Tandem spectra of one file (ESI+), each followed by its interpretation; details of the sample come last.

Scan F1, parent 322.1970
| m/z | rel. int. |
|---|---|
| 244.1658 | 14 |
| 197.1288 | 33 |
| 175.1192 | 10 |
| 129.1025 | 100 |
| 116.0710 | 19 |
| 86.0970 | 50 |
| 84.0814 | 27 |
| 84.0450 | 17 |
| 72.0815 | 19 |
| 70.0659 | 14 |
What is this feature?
By mass alone: 116.0710 C5H10NO2+, 86.0970 C5H12N+, 84.0814 C5H10N+, 84.0450 C4H6NO+, 72.0815 C4H10N+, 70.0659 C4H8N+. Ranked ion formulas (unconfirmed): C13H28N3O6+ 0.12. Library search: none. Eluted at 478 s.

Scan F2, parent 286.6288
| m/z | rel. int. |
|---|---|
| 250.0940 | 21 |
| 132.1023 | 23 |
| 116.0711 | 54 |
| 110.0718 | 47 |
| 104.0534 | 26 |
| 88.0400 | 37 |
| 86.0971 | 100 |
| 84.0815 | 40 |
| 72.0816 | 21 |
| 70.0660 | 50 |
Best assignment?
By mass alone: 86.0971 C5H12N+, 84.0815 C5H10N+, 72.0816 C4H10N+, 70.0660 C4H8N+. No confident formula. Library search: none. Eluted at 483 s.

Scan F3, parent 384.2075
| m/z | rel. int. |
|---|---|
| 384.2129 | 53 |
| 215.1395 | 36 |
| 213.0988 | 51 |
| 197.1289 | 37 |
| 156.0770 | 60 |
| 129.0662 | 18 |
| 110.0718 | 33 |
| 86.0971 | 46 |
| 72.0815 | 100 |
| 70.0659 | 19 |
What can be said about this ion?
By mass alone: 156.0770 C6H10N3O2+, 129.0662 C5H9N2O2+, 86.0971 C5H12N+, 72.0815 C4H10N+, 70.0659 C4H8N+. No confident formula. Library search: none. Eluted at 490 s.

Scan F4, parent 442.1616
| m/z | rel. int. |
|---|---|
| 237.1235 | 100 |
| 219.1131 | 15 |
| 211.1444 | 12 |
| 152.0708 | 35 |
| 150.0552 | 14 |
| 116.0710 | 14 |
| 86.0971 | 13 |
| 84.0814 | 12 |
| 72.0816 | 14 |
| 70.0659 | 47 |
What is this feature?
By mass alone: 116.0710 C5H10NO2+, 86.0971 C5H12N+, 84.0814 C5H10N+, 72.0816 C4H10N+, 70.0659 C4H8N+. Ranked ion formulas (unconfirmed): C22H24N3O7+ 0.36. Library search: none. Eluted at 490 s.

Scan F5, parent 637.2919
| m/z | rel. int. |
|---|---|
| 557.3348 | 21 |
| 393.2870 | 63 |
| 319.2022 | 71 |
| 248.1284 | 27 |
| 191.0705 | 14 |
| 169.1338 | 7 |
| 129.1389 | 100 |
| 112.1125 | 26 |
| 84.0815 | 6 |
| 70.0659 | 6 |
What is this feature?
Losses from the precursor: SO3 to 557.3348. By mass alone: 129.1389 C7H17N2+, 112.1125 C7H14N+, 84.0815 C5H10N+, 70.0659 C4H8N+. Ranked ion formulas (unconfirmed): C26H45N4O14+ 0.09. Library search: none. Eluted at 491 s.

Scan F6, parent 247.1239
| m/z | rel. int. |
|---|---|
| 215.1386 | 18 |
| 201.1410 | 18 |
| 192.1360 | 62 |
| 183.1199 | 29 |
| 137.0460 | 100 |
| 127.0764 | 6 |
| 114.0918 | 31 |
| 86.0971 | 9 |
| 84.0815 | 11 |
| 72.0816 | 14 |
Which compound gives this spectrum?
By mass alone: 86.0971 C5H12N+, 84.0815 C5H10N+, 72.0816 C4H10N+. No confident formula. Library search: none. Eluted at 500 s.

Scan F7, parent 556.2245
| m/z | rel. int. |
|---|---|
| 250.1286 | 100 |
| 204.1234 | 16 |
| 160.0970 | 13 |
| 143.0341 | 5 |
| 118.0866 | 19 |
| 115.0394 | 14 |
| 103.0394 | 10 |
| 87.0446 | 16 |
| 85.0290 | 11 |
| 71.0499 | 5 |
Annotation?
Ranked ion formulas (unconfirmed): C22H38NO15+ 0.83. If C22H38NO15+: fragment formulas: 250.1286 C10H20NO6+, 204.1234 C9H18NO4+, 160.0970 C7H14NO3+, 143.0341 C6H7O4+, 115.0394 C5H7O3+, 103.0394 C4H7O3+, 87.0446 C4H7O2+, 85.0290 C4H5O2+, 71.0499 C4H7O+. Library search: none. Eluted at 513 s.

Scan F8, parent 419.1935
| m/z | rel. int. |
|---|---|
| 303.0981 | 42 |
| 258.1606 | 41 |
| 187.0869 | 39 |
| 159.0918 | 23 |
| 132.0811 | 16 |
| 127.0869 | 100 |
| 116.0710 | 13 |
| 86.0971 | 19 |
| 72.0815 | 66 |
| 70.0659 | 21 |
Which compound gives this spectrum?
Tentatively CC(C)C(N)C(=O)NC(Cc1c[nH]c2ccccc12)C(=O)NC(CC(=O)O)C(=O)O or a related isomer (C20H26N4O6, [M+H]+). Likely class: Polypeptides. (p = 0.51). Eluted at 519 s.
Candidates for C20H26N4O6 [M+H]+, with the chance of each: CC(C)C(N)C(=O)NC(Cc1c[nH]c2ccccc12)C(=O)NC(CC(=O)O)C(=O)O: 0.11; CC(C)C(NC(=O)C(N)Cc1c[nH]c2ccccc12)C(=O)NC(CC(=O)O)C(=O)O: 0.03; other: 0.86
Peak formulas, by exact mass: 70.0659 = C4H8N+; 72.0815 = C4H10N+; 86.0971 = C5H12N+; 116.0710 = C5H10NO2+; 127.0869 = C6H11N2O+; 132.0811 = C9H10N+; 159.0918 = C10H11N2+; 187.0869 = C11H11N2O+; 258.1606 = C15H20N3O+; 303.0981 = C15H15N2O5+

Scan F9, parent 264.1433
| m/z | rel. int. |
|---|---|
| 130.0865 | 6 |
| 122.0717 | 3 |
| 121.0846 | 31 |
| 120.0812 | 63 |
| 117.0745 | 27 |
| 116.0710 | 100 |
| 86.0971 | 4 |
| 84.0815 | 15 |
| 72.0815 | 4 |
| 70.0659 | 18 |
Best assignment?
By mass alone: 120.0812 C8H10N+, 116.0710 C5H10NO2+, 84.0815 C5H10N+, 70.0659 C4H8N+. No confident formula. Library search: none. Eluted at 527 s.

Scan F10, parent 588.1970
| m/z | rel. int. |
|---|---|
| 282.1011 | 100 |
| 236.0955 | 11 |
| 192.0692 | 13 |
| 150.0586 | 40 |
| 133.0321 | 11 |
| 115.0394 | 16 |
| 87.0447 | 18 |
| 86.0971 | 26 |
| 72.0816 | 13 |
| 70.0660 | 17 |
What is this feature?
By mass alone: 115.0394 C5H7O3+, 87.0447 C4H7O2+, 86.0971 C5H12N+, 72.0816 C4H10N+, 70.0660 C4H8N+. No confident formula. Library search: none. Eluted at 528 s.

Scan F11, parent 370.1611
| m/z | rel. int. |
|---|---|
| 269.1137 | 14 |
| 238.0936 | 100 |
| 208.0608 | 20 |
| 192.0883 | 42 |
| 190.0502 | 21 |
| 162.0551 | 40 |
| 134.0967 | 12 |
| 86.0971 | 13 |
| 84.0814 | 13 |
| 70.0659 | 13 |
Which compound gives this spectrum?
Tentative composition C16H24N3O7+. (p = 0.57). Eluted at 538 s.
Peak formulas, by exact mass: 70.0659 = C4H8N+; 84.0814 = C5H10N+; 86.0971 = C5H12N+; 134.0967 = C9H12N+; 162.0551 = C9H8NO2+; 190.0502 = C10H8NO3+; 192.0883 = C7H14NO5+; 208.0608 = C10H10NO4+; 238.0936 = C8H16NO7+; 269.1137 = C12H17N2O5+

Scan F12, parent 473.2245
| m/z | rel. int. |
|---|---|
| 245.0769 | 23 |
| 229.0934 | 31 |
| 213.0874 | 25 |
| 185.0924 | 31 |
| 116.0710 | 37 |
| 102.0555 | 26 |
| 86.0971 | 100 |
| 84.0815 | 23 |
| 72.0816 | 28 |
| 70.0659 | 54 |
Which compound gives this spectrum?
Tentative composition C20H33N4O9+. (p = 0.51). Eluted at 541 s.
Peak formulas, by exact mass: 70.0659 = C4H8N+; 72.0816 = C4H10N+; 84.0815 = C5H10N+; 86.0971 = C5H12N+; 102.0555 = C4H8NO2+; 116.0710 = C5H10NO2+; 185.0924 = C8H13N2O3+; 213.0874 = C9H13N2O4+; 245.0769 = C9H13N2O6+

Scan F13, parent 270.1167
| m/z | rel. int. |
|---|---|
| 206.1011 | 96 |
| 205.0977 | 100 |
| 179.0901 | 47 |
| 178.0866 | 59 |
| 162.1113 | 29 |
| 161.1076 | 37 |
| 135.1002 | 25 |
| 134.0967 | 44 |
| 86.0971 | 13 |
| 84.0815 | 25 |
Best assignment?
Likely formula C12H16N2O5 ([M+H]+, ion C12H17N2O5+). Likely class: Carboxylic acids and derivatives. What was isolated is the M+1 isotope of that ion. (p = 0.84). Eluted at 549 s.

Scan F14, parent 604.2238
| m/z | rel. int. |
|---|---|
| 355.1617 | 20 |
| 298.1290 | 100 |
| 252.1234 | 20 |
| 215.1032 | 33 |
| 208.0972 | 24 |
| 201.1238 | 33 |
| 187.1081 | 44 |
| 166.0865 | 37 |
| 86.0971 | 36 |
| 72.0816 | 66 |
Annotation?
By mass alone: 86.0971 C5H12N+, 72.0816 C4H10N+. No confident formula. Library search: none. Eluted at 569 s.

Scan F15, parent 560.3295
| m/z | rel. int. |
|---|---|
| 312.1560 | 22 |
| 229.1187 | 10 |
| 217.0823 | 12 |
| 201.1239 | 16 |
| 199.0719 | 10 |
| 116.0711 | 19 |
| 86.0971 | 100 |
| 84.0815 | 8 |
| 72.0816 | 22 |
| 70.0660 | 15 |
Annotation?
Tentative composition C25H46N5O9+. Another ion of the same compound would help confirm this. (p = 0.64). Eluted at 581 s.
Peak formulas, by exact mass: 70.0660 = C4H8N+; 72.0816 = C4H10N+; 84.0815 = C5H10N+; 86.0971 = C5H12N+; 116.0711 = C5H10NO2+; 199.0719 = C8H11N2O4+; 201.1239 = C9H17N2O3+; 217.0823 = C8H13N2O5+; 229.1187 = C10H17N2O4+; 312.1560 = C14H22N3O5+

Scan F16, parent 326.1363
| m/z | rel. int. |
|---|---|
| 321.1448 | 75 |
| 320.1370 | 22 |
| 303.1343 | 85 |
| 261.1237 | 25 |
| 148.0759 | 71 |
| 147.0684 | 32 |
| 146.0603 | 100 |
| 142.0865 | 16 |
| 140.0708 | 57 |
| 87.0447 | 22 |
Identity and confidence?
By mass alone: 87.0447 C4H7O2+. No confident formula. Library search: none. Eluted at 599 s.

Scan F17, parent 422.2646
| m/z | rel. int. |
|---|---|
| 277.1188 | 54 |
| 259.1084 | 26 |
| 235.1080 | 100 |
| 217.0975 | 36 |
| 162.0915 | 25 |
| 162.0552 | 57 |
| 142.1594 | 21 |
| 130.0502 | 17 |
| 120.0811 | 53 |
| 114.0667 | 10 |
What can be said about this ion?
Ranked ion formulas (unconfirmed): C22H36N3O5+ 0.55. If right, neutral C22H35N3O5, [M+H]+. If C22H36N3O5+: fragments: 277.1188 C14H17N2O4+, 235.1080 C12H15N2O3+, 217.0975 C12H13N2O2+, 162.0915 C10H12NO+, 162.0552 C9H8NO2+, 142.1594 C9H20N+, 130.0502 C5H8NO3+, 120.0811 C8H10N+, 114.0667 C4H8N3O+. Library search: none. Eluted at 630 s.

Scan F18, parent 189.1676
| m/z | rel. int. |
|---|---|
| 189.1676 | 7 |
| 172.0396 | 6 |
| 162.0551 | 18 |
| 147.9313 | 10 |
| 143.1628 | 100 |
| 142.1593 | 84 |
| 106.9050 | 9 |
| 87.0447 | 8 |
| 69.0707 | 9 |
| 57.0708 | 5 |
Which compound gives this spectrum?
Ion formula C10H22NO2+; adduct and structure open. What was isolated is the M+1 isotope of that ion. Eluted at 631 s.

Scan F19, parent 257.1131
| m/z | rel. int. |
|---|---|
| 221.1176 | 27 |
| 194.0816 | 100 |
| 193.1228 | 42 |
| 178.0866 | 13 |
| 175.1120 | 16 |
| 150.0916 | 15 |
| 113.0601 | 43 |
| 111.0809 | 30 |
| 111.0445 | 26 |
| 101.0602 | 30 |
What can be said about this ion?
Tentative composition C11H17N2O5+. Another ion of the same compound would help confirm this. (p = 0.78). Eluted at 677 s.
Peak formulas, by exact mass: 101.0602 = C5H9O2+; 111.0445 = C6H7O2+; 111.0809 = C7H11O+; 113.0601 = C6H9O2+; 150.0916 = C9H12NO+; 178.0866 = C10H12NO2+; 194.0816 = C10H12NO3+

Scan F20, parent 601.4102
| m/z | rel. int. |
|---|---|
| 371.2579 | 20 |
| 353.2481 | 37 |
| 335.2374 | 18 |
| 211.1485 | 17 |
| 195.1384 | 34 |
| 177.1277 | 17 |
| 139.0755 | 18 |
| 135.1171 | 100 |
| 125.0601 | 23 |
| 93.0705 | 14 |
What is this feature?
Tentative composition C36H57O7+. (p = 0.80). Eluted at 749 s.
Peak formulas, by exact mass: 93.0705 = C7H9+; 125.0601 = C7H9O2+; 135.1171 = C10H15+; 139.0755 = C8H11O2+; 177.1277 = C12H17O+; 195.1384 = C12H19O2+; 211.1485 = C16H19+; 335.2374 = C24H31O+; 353.2481 = C24H33O2+; 371.2579 = C24H35O3+

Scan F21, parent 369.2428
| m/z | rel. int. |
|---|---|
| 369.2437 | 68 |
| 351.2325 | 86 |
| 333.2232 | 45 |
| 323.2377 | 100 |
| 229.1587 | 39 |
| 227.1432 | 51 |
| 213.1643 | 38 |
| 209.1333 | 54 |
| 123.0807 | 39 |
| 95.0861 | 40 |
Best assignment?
Losses from the precursor: H2O to 351.2325, 2 H2O to 333.2232, CH2O2 to 323.2377. By mass alone: 95.0861 C7H11+. No confident formula. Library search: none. Eluted at 785 s.

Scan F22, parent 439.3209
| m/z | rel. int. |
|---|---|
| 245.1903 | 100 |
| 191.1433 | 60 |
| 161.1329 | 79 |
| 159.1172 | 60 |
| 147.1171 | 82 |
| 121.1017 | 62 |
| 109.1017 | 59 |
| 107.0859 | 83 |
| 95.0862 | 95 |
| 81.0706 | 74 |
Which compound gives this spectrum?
Ion formula C29H43O3+; adduct and structure open. This scan alone may not settle the call. (p = 0.97). Eluted at 810 s.
Peak formulas, by exact mass: 81.0706 = C6H9+; 95.0862 = C7H11+; 107.0859 = C8H11+; 109.1017 = C8H13+; 121.1017 = C9H13+; 147.1171 = C11H15+; 159.1172 = C12H15+; 161.1329 = C12H17+; 191.1433 = C13H19O+; 245.1903 = C17H25O+

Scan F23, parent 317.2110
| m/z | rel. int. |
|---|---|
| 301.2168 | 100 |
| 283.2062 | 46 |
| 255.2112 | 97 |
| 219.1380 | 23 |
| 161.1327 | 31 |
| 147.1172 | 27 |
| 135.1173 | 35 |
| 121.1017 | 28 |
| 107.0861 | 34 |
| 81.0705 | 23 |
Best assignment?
Ion formula C20H29O3+; adduct and structure open. (p = 0.94). Eluted at 820 s.
Peak formulas, by exact mass: 81.0705 = C6H9+; 107.0861 = C8H11+; 121.1017 = C9H13+; 135.1173 = C10H15+; 147.1172 = C11H15+; 161.1327 = C12H17+; 219.1380 = C14H19O2+; 255.2112 = C19H27+

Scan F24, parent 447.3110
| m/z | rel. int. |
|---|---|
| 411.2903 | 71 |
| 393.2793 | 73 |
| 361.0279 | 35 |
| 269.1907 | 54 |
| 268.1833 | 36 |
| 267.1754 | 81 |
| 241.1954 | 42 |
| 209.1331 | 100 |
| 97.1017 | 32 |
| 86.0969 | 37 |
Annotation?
Losses from the precursor: 2 H2O to 411.2903, 3 H2O to 393.2793. By mass alone: 97.1017 C7H13+, 86.0969 C5H12N+. No confident formula. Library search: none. Eluted at 897 s.

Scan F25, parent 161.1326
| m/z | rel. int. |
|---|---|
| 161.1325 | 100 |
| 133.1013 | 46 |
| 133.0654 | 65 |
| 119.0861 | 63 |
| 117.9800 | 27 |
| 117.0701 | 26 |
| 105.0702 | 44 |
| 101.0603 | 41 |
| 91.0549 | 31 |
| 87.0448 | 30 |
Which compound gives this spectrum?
Ion formula C12H17+; adduct and structure open. (p = 1.00). Eluted at 919 s.
Candidates for C12H18O [M+H-H2O]+, with the chance of each: Propofol, CC(C)c1cccc(C(C)C)c1O: 0.18; p-Hydroxydiisopropylbenzene, CC(C)c1ccc(C(C)(C)O)cc1: 0.04; other: 0.78
Peak formulas, by exact mass: 91.0549 = C7H7+; 105.0702 = C8H9+; 117.0701 = C9H9+; 119.0861 = C9H11+; 133.1013 = C10H13+; 161.1325 = C12H17+ (precursor)

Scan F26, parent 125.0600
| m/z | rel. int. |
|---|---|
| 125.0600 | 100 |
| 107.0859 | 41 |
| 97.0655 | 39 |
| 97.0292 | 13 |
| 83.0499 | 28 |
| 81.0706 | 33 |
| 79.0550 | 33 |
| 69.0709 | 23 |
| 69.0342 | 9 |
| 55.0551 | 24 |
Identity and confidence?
Ion formula C7H9O2+; adduct and structure open. (p = 1.00). Eluted at 998 s.
Peak formulas, by exact mass: 55.0551 = C4H7+; 69.0342 = C4H5O+; 69.0709 = C5H9+; 79.0550 = C6H7+; 81.0706 = C6H9+; 83.0499 = C5H7O+; 97.0292 = C5H5O2+; 97.0655 = C6H9O+; 125.0600 = C7H9O2+ (precursor)

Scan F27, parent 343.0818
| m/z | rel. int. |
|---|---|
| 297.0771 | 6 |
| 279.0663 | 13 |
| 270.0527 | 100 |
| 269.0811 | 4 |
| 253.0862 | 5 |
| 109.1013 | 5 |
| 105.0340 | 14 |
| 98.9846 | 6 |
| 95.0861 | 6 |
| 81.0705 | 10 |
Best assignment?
Likely formula C18H14O7 ([M+H]+, ion C18H15O7+). (p = 0.89). Eluted at 1029 s.
Peak formulas, by exact mass: 81.0705 = C6H9+; 105.0340 = C7H5O+; 253.0862 = C16H13O3+; 269.0811 = C16H13O4+; 270.0527 = C15H10O5+•; 279.0663 = C17H11O4+; 297.0771 = C17H13O5+

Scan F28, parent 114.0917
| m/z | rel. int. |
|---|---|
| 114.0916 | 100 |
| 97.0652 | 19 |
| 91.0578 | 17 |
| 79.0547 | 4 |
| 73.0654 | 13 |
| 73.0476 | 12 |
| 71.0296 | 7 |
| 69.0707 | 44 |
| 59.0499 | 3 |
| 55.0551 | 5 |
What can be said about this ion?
Tentative composition C6H12NO+. Another ion of the same compound would help confirm this. (p = 0.58). Eluted at 1036 s.
Peak formulas, by exact mass: 55.0551 = C4H7+; 59.0499 = C3H7O+; 69.0707 = C5H9+; 73.0654 = C4H9O+; 79.0547 = C6H7+; 97.0652 = C6H9O+; 114.0916 = C6H12NO+ (precursor)

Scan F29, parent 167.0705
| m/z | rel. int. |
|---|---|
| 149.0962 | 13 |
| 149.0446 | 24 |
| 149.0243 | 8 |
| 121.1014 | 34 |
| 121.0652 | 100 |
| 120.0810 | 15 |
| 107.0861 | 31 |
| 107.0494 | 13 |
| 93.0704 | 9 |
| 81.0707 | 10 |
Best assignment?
Losses from the precursor: CH2O2 to 121.0652, C2H4O2 to 107.0494. By mass alone: 107.0861 C8H11+, 93.0704 C7H9+, 81.0707 C6H9+. No confident formula. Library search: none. Eluted at 1045 s.

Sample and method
Species: Mus musculus
MS platform: Q-Exactive
Preparation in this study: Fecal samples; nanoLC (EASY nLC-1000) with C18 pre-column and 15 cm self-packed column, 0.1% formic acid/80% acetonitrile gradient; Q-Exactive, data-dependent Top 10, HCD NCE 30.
Study design: Fecal samples of C57BL/6 mice exposed to cadmium or arsenic in drinking water for two weeks, with controls.
Sample metadata: method: nanoLC Q-Exactive positive DDA; medium: drinking water; time: 2 weeks exposure; strain: C57BL/6; material: feces
Dataset: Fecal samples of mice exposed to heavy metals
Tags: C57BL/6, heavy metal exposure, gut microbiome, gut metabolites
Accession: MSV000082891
